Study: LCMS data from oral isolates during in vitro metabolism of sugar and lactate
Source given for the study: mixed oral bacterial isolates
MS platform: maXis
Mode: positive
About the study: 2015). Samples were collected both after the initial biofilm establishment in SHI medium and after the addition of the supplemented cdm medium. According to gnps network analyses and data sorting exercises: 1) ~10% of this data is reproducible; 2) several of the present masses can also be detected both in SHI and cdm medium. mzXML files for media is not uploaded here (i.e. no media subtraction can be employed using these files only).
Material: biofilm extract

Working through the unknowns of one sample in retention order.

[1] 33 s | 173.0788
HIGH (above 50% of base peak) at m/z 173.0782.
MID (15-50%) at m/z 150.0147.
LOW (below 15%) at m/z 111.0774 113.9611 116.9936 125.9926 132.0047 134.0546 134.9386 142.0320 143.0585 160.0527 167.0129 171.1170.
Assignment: No annotation.

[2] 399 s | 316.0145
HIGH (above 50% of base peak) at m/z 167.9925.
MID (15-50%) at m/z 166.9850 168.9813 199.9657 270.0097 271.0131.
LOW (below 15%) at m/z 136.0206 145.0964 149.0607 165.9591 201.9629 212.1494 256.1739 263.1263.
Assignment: Ion formula probably C12H14NO3S3+.
Possible structures for C12H13NO3S3 [M+H]+ (probability): CC(=CCN1C(=S)Sc2ccccc21)CS(=O)(=O)O 13% | none of these 87%
Peaks: 270.0097 = C11H12NOS3+ (CH2O2 lost) | 201.9629 = C6H4NO3S2+ | 199.9657 = C7H6NS3+ | 167.9925 = C7H6NS2+ | 149.0607 = C9H9O2+ | 136.0206 = C7H6NS+

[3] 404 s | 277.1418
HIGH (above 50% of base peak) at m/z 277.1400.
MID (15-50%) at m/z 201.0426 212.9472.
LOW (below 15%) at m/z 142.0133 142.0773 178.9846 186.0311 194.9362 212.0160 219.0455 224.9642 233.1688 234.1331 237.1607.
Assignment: Losses from the precursor: HNCO to 234.1331.

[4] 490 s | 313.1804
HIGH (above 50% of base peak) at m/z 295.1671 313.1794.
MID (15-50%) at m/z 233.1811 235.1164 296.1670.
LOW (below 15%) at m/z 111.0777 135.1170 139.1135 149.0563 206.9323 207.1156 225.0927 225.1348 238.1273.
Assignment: Ion formula probably C20H25O3+. Some main peaks are unassigned, so the spectrum may be mixed.

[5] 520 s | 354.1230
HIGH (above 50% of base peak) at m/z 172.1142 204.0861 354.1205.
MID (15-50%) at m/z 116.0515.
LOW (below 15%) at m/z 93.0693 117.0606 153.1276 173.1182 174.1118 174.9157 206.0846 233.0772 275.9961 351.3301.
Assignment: Tentative formulas, best first: C13H24NO8S+, score 0.16.

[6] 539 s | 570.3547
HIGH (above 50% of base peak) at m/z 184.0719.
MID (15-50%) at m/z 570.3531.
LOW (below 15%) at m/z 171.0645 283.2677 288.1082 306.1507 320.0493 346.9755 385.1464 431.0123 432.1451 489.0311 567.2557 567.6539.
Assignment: Ion formula probably C30H53NO7P+. This scan alone may not settle the call.

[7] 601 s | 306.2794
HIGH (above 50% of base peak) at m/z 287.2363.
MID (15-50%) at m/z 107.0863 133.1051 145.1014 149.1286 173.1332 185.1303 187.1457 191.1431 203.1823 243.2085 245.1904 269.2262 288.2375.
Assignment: Ion formula probably C20H36NO+. This scan alone may not settle the call. Some main peaks are unassigned, so the spectrum may be mixed.

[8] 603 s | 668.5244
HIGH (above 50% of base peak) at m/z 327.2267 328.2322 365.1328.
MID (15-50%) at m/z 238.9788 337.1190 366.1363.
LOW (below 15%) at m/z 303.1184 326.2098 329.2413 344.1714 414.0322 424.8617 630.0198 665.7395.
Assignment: Tentative formulas, best first: C35H75NO8P+, score 0.13.

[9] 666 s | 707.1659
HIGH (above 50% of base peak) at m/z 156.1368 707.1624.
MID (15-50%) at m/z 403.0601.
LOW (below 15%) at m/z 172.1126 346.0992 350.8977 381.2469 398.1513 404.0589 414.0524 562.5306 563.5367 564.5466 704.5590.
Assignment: Tentative formulas, best first: C22H36N4O20P+, score 0.10.

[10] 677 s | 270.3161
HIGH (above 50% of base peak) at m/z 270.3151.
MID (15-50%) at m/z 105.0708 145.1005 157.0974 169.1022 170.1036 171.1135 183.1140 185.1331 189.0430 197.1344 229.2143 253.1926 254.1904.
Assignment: Ion formula probably C18H40N+. Some main peaks are unassigned, so the spectrum may be mixed.

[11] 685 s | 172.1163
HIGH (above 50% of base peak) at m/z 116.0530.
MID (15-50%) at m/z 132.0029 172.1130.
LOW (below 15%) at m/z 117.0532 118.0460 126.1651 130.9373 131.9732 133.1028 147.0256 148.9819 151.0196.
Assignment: C9H18NS+; most likely C9H17NS as [M+H]+. No structure assigned.
Possible structures for C9H17NS [M+H]+ (probability): CC1=NC(CC(C)C)SC1C 46% | none of these 54%
Peaks: 133.1028 = C7H17S+ (C2HN lost) | 116.0530 = C5H10NS+ (C4H8 lost)

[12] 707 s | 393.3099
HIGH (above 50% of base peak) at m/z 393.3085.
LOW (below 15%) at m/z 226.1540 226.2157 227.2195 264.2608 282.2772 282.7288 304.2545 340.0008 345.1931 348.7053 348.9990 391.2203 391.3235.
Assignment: Ion formula probably C21H46O4P+. Possibly formed in the source.

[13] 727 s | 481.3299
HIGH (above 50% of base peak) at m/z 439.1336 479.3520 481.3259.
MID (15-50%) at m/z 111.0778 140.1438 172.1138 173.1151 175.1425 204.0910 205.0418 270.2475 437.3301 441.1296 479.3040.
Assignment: By mass alone: 140.1438 C9H18N+.

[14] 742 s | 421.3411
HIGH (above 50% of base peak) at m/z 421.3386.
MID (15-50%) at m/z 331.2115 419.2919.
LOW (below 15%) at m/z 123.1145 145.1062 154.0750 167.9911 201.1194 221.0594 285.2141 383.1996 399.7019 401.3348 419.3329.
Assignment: Ion formula probably C23H50O4P+. Possibly formed in the source.

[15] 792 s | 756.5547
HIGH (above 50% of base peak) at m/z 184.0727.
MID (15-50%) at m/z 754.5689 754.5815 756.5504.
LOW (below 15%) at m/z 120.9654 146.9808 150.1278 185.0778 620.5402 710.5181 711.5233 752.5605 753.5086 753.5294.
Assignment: Likely the lipid PC 34:3 (C42H78NO8P, [M+H]+).
Peaks: 756.5504 = C42H79NO8P+ precursor | 711.5233 = C41H76O7P+ (CH3NO lost) | 710.5181 = C40H73NO7P+ (C2H6O lost) | 184.0727 = C5H15NO4P+ | 150.1278 = C10H16N+
